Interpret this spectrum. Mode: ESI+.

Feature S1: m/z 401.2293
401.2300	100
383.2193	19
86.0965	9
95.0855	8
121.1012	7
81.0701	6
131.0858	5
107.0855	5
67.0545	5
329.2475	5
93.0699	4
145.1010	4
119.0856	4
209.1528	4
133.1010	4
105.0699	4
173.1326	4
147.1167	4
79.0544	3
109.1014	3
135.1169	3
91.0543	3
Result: Losses from the precursor: H2O to 383.2193. By mass alone: 173.1326 C13H17+, 147.1167 C11H15+, 145.1010 C11H13+, 135.1169 C10H15+, 133.1010 C10H13+, 131.0858 C10H11+, 121.1012 C9H13+, 119.0856 C9H11+, 109.1014 C8H13+, 107.0855 C8H11+, 105.0699 C8H9+, 95.0855 C7H11+, 93.0699 C7H9+, 91.0543 C7H7+, 86.0965 C5H12N+, 81.0701 C6H9+, 79.0544 C6H7+, 67.0545 C5H7+. Commonly read as 91.0543 (benzyl or tropylium), 86.0965 (leucine or isoleucine immonium), though other structures fit. Candidate ion formulas, none certain: C19H33N2O7+ 0.21. Retention time: 3.6 min.

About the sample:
Source given for the study: environmental samples
Mass spectrometer: Q Exactive
Preparation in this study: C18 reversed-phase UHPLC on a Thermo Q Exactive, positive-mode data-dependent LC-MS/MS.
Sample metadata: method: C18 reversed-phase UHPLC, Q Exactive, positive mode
Title: EMP 500 Metabolomics
